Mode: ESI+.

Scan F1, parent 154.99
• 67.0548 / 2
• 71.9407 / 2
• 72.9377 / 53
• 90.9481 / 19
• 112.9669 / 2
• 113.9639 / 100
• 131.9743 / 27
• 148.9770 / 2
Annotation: Likely inorganic or metal-containing ion. Estimated probability 0.80. Observed at 5.0 min.

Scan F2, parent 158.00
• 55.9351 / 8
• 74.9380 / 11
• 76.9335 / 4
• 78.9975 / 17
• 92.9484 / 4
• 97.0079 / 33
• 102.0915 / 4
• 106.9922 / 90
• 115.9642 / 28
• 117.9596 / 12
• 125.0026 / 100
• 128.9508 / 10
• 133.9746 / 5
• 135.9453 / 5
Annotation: Likely inorganic or metal-containing ion. A better scan would help confirm this. Estimated probability 0.78. Observed at 5.0 min.

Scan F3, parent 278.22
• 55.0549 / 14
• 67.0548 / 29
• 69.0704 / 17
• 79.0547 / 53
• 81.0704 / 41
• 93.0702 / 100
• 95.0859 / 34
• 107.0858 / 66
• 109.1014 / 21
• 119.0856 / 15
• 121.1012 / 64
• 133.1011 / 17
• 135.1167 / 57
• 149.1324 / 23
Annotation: Tentative composition C18H29O2+. The selected precursor is its M+1 isotope peak. Estimated probability 0.87. Observed at 5.0 min.

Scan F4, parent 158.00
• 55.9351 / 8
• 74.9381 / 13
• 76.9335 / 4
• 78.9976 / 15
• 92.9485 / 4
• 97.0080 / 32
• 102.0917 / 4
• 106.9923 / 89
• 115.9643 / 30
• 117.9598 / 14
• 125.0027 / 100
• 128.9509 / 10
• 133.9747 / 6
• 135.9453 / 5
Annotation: Likely inorganic or metal-containing ion. A better scan would help confirm this. Estimated probability 0.78. Observed at 5.1 min.

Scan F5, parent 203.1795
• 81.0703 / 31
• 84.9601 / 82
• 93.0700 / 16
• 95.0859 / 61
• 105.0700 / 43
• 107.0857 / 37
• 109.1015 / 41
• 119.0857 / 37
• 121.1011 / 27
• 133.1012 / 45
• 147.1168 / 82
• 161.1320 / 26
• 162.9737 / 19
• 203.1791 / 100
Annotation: Fragments with one fitting formula: 147.1168 C11H15+, 133.1012 C10H13+, 119.0857 C9H11+, 109.1015 C8H13+, 107.0857 C8H11+, 105.0700 C8H9+, 95.0859 C7H11+, 93.0700 C7H9+, 81.0703 C6H9+. Observed at 5.0 min.

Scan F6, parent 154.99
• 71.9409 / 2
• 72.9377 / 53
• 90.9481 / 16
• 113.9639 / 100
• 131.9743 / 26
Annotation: Likely inorganic or metal-containing ion. Estimated probability 0.80. Observed at 5.1 min.

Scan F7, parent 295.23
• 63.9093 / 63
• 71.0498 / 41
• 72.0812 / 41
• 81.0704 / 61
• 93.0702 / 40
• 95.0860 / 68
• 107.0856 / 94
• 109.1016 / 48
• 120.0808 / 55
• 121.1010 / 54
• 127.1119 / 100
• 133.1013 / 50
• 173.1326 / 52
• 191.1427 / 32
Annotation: Fragments with one fitting formula: 95.0860 C7H11+, 93.0702 C7H9+, 81.0704 C6H9+, 72.0812 C4H10N+, 71.0498 C4H7O+. Observed at 5.0 min.

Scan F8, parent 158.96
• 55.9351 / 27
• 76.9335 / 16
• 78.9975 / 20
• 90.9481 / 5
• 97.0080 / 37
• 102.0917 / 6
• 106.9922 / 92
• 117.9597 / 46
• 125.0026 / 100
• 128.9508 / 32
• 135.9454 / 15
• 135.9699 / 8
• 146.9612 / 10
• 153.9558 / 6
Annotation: Reads as calcium adduct ion (CaC4H2NO2Na+). Estimated probability 0.69. Observed at 5.1 min.

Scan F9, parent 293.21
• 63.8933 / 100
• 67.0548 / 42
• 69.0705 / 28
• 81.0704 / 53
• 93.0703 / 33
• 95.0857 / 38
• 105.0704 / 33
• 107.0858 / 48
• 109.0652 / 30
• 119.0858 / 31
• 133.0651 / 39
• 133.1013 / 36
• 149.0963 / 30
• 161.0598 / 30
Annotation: Fragments with one fitting formula: 149.0963 C10H13O+, 133.1013 C10H13+, 119.0858 C9H11+, 109.0652 C7H9O+, 107.0858 C8H11+, 105.0704 C8H9+, 95.0857 C7H11+, 93.0703 C7H9+, 81.0704 C6H9+, 69.0705 C5H9+, 67.0548 C5H7+. Observed at 4.9 min.

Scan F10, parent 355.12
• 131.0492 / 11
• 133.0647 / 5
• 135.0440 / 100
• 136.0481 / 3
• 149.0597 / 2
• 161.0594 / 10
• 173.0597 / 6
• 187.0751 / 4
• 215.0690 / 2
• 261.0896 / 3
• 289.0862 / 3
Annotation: No annotation. Observed at 4.8 min.

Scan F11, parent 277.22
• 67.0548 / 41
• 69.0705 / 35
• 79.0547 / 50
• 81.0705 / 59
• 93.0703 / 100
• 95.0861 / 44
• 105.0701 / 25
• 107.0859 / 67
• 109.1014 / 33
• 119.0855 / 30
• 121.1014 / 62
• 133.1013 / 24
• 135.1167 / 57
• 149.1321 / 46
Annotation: Fragments with one fitting formula: 69.0705 C5H9+, 67.0548 C5H7+. Observed at 4.9 min.

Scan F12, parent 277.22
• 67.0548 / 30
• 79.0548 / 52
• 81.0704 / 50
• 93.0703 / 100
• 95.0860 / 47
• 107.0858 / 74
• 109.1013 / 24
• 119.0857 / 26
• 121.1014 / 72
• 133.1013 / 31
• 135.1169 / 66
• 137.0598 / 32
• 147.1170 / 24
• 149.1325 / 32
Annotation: Fragments with one fitting formula: 67.0548 C5H7+. Observed at 5.1 min.

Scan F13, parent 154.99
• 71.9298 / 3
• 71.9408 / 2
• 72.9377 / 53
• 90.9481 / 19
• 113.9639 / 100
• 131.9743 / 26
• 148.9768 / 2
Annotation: Likely inorganic or metal-containing ion. Estimated probability 0.80. Observed at 5.1 min.

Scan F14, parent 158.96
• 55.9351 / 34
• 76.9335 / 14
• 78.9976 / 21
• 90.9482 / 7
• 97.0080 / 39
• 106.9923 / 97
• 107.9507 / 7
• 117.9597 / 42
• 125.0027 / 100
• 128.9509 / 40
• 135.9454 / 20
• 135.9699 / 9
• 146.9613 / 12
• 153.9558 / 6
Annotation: Reads as calcium adduct ion (CaC4H2NO2Na+). Estimated probability 0.69. Observed at 4.9 min.

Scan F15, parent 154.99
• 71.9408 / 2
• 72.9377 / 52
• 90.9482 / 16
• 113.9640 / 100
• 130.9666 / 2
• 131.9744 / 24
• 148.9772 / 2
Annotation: Likely inorganic or metal-containing ion. Estimated probability 0.80. Observed at 4.9 min.

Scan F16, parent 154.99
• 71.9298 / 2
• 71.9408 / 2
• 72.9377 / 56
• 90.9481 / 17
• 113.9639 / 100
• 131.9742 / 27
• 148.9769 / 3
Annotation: Likely inorganic or metal-containing ion. Estimated probability 0.80. Observed at 4.9 min.

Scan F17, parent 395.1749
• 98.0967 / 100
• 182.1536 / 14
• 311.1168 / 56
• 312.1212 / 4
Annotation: Fragments with one fitting formula: 98.0967 C6H12N+. Observed at 4.9 min.

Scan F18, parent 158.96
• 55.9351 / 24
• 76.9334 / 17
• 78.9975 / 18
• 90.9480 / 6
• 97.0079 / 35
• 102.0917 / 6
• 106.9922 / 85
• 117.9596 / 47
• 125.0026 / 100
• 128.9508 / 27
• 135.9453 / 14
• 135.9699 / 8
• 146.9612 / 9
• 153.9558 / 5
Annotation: Reads as calcium adduct ion (CaC4H2NO2Na+). Estimated probability 0.69. Observed at 5.2 min.

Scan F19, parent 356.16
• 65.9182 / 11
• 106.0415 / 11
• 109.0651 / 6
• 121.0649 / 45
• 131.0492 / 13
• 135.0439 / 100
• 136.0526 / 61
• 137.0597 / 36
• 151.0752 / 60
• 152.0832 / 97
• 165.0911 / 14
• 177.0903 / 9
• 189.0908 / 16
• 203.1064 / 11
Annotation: Fragments with one fitting formula: 121.0649 C8H9O+, 109.0651 C7H9O+. Observed at 4.9 min.

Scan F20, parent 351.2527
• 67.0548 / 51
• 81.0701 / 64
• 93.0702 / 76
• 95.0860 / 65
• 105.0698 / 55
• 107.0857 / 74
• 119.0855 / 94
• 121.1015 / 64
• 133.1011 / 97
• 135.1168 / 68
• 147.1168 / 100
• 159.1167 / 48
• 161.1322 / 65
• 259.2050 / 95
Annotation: Fragments with one fitting formula: 161.1322 C12H17+, 159.1167 C12H15+, 147.1168 C11H15+, 135.1168 C10H15+, 133.1011 C10H13+, 119.0855 C9H11+, 107.0857 C8H11+, 105.0698 C8H9+, 95.0860 C7H11+, 93.0702 C7H9+, 81.0701 C6H9+, 67.0548 C5H7+. Observed at 4.9 min.

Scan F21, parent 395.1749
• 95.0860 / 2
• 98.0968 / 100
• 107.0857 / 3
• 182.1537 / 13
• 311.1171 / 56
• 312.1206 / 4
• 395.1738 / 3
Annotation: Fragments with one fitting formula: 98.0968 C6H12N+. Observed at 5.1 min.

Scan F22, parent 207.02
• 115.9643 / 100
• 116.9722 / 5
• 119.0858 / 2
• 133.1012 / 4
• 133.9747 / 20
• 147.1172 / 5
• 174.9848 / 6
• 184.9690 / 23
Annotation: Likely inorganic or metal-containing ion. Estimated probability 0.80. Observed at 5.2 min.

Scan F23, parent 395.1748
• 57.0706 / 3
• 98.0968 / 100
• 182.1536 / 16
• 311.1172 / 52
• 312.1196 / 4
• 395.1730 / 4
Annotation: Fragments with one fitting formula: 98.0968 C6H12N+. Observed at 5.2 min.

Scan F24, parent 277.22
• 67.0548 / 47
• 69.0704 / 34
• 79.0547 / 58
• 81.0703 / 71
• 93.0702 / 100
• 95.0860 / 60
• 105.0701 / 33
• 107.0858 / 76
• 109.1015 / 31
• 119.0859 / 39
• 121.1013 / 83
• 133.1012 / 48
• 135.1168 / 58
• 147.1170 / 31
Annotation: Fragments with one fitting formula: 69.0704 C5H9+, 67.0548 C5H7+. Observed at 5.1 min.

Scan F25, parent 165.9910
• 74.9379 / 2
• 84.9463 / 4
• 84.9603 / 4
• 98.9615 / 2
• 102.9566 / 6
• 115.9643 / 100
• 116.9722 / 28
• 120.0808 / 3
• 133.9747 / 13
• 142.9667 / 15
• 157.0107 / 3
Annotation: Likely inorganic or metal-containing ion. Estimated probability 0.80. Observed at 5.1 min.

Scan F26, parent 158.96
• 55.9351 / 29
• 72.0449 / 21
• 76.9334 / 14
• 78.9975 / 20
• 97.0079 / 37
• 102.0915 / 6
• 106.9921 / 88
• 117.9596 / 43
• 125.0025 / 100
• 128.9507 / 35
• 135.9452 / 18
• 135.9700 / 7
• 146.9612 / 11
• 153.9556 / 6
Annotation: Reads as calcium adduct ion (CaC4H2NO2Na+). Estimated probability 0.69. Observed at 4.9 min.

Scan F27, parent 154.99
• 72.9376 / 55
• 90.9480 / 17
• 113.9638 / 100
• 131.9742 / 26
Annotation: Likely inorganic or metal-containing ion. Estimated probability 0.80. Observed at 5.0 min.

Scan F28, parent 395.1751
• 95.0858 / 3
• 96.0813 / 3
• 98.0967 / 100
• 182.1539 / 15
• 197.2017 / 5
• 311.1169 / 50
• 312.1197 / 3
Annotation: Fragments with one fitting formula: 98.0967 C6H12N+. Observed at 5.0 min.

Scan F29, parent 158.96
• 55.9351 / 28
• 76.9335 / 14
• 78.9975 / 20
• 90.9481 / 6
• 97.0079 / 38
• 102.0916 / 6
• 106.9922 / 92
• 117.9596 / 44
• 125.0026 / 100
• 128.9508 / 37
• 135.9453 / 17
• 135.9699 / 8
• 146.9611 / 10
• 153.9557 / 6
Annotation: Reads as calcium adduct ion (CaC4H2NO2Na+). Estimated probability 0.69. Observed at 5.0 min.

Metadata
Sample origin: Euphorbiaceae
Acquired on: Q-Exactive Plus
Preparation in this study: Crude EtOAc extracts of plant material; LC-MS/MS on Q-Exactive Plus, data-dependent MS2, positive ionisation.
This injection: extract: ethyl acetate; material: plant crude extract; setting: New Caledonia; method: Q-Exactive Plus, ddMS2, positive mode
Project: New Caledonian Euphorbiaceae part2
